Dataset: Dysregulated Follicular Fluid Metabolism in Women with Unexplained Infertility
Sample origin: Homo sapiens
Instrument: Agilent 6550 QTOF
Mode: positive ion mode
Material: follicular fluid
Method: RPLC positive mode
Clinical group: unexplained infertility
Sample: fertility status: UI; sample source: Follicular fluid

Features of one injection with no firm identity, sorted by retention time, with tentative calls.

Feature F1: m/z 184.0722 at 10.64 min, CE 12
- m/z 104.1060 (I 1)
- m/z 105.0320 (I 4)
- m/z 109.0639 (I 1)
- m/z 124.9989 (I 65) [C2H6O4P+ (C3H9N lost)]
- m/z 125.0999 (I 1)
- m/z 126.0013 (I 1)
- m/z 127.0237 (I 1)
- m/z 142.1570 (I 2)
- m/z 143.0853 (I 1)
- m/z 154.9862 (I 1)
- m/z 157.1001 (I 3)
- m/z 166.0603 (I 6)
- m/z 169.0983 (I 3)
- m/z 184.0723 (I 100) [C5H15NO4P+ (precursor)]
Which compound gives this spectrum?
Composition C5H15NO4P+; not identified further. A better scan would help confirm this.

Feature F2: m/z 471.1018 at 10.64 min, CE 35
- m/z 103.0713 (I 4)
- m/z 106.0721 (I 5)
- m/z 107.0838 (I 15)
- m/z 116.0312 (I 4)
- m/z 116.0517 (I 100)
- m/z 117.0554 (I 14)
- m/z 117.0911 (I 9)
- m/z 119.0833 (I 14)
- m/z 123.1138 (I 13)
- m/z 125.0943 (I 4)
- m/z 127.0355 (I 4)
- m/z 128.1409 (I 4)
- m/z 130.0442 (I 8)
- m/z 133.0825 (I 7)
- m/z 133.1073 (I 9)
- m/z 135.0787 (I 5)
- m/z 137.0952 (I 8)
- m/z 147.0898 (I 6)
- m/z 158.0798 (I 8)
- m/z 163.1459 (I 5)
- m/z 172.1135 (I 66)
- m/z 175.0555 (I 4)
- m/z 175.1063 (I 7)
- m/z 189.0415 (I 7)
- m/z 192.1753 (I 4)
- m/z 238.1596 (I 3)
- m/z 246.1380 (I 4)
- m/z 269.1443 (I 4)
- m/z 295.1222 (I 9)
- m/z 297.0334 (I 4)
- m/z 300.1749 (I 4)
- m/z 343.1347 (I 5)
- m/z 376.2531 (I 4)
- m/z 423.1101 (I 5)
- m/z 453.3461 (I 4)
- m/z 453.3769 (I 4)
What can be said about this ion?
Small ions: 137.0952 C9H13O+, 117.0911 C6H13O2+.

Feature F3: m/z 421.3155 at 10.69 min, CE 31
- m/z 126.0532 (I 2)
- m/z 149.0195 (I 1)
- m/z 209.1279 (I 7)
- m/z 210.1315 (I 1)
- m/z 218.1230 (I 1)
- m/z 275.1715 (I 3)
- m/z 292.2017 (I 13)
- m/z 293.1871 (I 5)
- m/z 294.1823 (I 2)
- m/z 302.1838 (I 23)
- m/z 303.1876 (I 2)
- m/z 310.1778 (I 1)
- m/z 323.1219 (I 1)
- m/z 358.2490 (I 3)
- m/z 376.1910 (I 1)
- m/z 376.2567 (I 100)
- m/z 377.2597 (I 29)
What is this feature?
Precursor loses C2H7N to 376.2567. Formula candidates: C23H41N4O3+ (score 0.26, explains 45%).
